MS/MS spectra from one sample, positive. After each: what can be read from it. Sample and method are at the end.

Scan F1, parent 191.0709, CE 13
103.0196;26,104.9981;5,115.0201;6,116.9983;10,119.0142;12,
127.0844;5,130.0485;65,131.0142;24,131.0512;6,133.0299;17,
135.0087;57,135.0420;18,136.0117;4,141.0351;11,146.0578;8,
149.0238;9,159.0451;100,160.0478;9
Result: Likely iron adduct ion: FeC7H19O2+. Confidence 0.67. Observed at 10.5 min.

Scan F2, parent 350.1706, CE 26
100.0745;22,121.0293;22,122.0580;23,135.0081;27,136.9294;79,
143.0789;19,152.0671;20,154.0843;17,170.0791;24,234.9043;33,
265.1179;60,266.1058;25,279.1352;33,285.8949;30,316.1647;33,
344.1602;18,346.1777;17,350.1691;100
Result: No annotation. Observed at 10.5 min.

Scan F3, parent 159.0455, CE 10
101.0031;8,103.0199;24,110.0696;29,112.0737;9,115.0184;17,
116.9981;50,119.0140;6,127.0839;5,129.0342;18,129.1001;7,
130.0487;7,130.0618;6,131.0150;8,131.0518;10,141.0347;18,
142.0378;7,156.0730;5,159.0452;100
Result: Precursor loses H2O to 141.0347, CO to 131.0518, CH2O to 129.0342, C3H6 to 116.9981. Fragments with one fitting formula: 110.0696 C5H8N3+. Often a marker: 110.0696 (histidine immonium); isomers are possible. Observed at 10.5 min.

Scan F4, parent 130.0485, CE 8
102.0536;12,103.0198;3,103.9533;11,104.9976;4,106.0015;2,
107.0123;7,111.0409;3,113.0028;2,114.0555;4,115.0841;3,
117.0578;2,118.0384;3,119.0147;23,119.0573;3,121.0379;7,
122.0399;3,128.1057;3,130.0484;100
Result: Tentative composition C5H8NO3+. Observed at 10.6 min.

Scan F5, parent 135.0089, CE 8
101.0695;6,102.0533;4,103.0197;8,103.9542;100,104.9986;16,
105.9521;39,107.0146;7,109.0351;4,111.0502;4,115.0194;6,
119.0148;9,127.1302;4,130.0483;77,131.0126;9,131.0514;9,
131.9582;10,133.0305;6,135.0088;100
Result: Precursor loses CH2O to 104.9986. Observed at 10.6 min.

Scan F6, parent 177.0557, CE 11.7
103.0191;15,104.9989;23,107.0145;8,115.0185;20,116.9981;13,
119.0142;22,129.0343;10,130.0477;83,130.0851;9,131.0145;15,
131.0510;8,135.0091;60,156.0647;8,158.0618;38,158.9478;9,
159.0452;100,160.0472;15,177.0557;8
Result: Likely iron adduct ion: FeC6H17O2+. Confidence 0.85. Observed at 10.6 min.

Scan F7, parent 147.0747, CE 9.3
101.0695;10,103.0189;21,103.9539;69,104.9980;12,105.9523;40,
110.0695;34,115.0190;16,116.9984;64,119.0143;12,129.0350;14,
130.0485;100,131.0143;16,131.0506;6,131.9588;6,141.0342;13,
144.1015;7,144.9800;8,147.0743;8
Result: Tentative composition C5H11N2O3+. Another ion of the same compound would help confirm this. Much of the strong signal is not assigned to this ion. Observed at 10.6 min.

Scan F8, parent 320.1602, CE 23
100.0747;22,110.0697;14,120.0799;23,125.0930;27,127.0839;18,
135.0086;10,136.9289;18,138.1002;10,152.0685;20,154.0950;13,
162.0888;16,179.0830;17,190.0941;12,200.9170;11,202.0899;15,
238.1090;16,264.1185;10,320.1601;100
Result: Fragments with one fitting formula: 120.0799 C8H10N+, 110.0697 C5H8N3+. Often a marker: 120.0799 (phenylalanine immonium), 110.0697 (histidine immonium); isomers are possible. Observed at 10.6 min.

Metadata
Sample origin: Homo sapiens
Acquired on: Agilent 6550 QTOF
Material: follicular fluid
Method: HILIC positive mode
This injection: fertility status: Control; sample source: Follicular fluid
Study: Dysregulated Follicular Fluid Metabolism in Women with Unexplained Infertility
